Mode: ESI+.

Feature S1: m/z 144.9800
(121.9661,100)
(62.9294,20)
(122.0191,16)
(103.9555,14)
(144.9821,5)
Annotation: Reads as inorganic or metal-containing ion. Retention 612 s.

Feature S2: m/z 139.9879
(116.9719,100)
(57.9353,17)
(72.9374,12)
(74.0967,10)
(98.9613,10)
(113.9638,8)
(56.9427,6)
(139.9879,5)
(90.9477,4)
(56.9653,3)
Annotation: Reads as inorganic or metal-containing ion. Retention 616 s.

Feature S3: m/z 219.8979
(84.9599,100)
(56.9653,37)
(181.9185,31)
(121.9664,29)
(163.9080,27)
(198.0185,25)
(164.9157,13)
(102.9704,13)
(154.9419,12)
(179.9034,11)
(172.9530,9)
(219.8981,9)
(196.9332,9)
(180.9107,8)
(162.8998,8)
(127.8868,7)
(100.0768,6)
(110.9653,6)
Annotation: Reads as inorganic or metal-containing ion. Retention 580 s.

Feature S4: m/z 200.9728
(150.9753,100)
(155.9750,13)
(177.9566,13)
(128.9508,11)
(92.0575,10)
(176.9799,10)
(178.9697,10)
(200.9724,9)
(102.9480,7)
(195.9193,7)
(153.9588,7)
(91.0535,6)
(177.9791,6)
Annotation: Reads as inorganic or metal-containing ion. Retention 599 s.

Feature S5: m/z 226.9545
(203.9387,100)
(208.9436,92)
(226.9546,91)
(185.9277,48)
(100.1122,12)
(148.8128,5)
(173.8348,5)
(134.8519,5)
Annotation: Reads as inorganic or metal-containing ion. Retention 582 s.

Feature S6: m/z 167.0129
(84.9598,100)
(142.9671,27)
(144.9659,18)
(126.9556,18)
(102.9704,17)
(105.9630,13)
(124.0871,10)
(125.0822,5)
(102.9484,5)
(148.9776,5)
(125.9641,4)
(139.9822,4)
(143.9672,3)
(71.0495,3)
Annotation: Reads as inorganic or metal-containing ion. Retention 589 s.

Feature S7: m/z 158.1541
(158.1540,100) [precursor]
(102.0913,45) [C5H12NO+]
(57.0703,11) [C4H9+]
(117.9595,11)
(76.9331,4)
(135.9701,2)
(103.0945,1)
(125.0025,1)
Annotation: Likely formula C9H19NO ([M+H]+, ion C9H20NO+). This scan alone may not settle the call. Retention 619 s.

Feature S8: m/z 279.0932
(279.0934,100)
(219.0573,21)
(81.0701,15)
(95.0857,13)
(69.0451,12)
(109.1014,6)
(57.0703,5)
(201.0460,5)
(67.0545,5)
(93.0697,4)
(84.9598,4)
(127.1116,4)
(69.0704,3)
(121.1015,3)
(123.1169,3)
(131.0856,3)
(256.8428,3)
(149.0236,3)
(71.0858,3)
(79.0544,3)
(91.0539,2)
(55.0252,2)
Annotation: Composition C18H16OP+; not identified further. Retention 619 s.

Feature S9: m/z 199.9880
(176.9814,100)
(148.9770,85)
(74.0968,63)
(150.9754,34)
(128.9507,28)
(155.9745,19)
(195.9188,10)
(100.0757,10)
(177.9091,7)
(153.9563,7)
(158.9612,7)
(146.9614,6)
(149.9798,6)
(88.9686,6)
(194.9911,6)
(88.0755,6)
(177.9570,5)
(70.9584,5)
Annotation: Reads as inorganic or metal-containing ion. Retention 582 s.

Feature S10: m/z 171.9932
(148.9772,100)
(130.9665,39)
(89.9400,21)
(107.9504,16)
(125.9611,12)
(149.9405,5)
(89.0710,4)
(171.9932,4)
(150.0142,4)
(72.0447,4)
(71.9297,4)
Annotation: Reads as inorganic or metal-containing ion. Retention 599 s.

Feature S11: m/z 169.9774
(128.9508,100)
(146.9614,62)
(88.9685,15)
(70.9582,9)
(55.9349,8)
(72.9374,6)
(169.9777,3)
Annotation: Reads as inorganic or metal-containing ion. Retention 614 s.

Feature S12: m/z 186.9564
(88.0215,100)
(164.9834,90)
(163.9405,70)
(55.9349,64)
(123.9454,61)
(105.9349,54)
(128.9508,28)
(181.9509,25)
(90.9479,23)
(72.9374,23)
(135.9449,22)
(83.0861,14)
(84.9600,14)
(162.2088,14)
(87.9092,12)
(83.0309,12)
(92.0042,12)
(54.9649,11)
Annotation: Reads as inorganic or metal-containing ion. Retention 581 s.

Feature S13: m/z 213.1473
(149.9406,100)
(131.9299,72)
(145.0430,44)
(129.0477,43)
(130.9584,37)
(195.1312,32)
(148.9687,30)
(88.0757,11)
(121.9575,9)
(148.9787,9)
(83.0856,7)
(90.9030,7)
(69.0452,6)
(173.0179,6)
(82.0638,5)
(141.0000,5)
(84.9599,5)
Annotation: Reads as inorganic or metal-containing ion. This scan alone may not settle the call. Retention 616 s.

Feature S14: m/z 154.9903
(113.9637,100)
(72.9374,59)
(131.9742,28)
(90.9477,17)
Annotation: Reads as inorganic or metal-containing ion. Retention 609 s.

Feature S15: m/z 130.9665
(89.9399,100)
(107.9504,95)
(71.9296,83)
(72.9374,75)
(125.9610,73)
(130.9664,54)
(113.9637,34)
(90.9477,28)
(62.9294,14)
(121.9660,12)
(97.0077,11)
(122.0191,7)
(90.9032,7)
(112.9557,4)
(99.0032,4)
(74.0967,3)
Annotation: Reads as inorganic or metal-containing ion. Retention 595 s.

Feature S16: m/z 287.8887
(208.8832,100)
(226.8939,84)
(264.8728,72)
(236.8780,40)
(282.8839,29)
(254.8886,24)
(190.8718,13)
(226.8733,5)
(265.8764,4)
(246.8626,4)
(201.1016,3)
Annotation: Reads as inorganic or metal-containing ion. Retention 612 s.

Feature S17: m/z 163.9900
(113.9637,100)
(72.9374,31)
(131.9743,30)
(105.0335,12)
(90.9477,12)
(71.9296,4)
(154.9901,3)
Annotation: Reads as inorganic or metal-containing ion. Retention 615 s.

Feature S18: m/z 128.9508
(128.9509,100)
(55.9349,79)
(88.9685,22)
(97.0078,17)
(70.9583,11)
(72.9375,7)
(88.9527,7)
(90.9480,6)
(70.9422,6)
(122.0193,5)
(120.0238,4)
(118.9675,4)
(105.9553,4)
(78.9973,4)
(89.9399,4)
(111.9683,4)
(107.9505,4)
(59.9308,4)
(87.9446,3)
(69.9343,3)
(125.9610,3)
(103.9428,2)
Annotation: Reads as inorganic or metal-containing ion. Retention 607 s.

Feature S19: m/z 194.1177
(194.1176,100) [precursor]
(135.0440,67) [C8H7O2+]
(58.0656,19) [C3H8N+]
(188.9247,15)
(170.9141,8)
(107.0490,4) [C7H7O+]
(136.0475,3)
(84.9597,2)
Annotation: Tentatively (4-carboxyphenyl)methyl-trimethylazanium, C[N+](C)(C)Cc1ccc(C(=O)O)cc1 or a related isomer (C11H16NO2, [M]+). Retention 591 s.
Ranked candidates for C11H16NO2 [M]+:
  (4-carboxyphenyl)methyl-trimethylazanium, C[N+](C)(C)Cc1ccc(C(=O)O)cc1, p=39%
  (3-carboxyphenyl)methyl-trimethylazanium, C[N+](C)(C)Cc1cccc(C(=O)O)c1, p=3%
  not listed, p=58%

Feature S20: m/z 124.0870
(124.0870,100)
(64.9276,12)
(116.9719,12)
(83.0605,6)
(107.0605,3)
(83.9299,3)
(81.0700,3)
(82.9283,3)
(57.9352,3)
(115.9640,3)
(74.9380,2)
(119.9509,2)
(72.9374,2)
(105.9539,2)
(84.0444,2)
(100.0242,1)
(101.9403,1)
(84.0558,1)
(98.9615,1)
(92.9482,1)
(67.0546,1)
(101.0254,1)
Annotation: Composition C6H10N3+; not identified further. Retention 618 s.

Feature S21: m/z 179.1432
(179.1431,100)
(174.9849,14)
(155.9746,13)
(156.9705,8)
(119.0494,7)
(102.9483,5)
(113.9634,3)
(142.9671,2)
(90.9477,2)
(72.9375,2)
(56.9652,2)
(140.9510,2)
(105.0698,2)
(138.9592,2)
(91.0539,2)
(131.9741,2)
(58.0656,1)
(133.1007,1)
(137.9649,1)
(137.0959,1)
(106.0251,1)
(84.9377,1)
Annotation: Best ion formula, uncertain: C12H19O+. This spectrum alone may not be enough to confirm it. Retention 598 s.

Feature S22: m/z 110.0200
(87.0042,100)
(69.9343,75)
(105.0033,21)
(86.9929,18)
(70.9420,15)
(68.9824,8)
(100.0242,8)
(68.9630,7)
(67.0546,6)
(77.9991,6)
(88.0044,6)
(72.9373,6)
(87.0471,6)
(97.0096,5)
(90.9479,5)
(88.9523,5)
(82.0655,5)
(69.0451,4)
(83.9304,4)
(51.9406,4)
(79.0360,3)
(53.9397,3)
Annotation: Probably not a sample metabolite as such: magnesium adduct ion, MgC2H4N3O+. This scan alone may not settle the call. Retention 588 s.

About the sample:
Acquired on: Q Exactive
Study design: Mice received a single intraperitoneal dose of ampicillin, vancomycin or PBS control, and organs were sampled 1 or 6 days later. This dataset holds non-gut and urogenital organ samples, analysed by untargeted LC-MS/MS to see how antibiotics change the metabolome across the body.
Run type: blank
Project: ABX 3D Mouse Plates 22-28
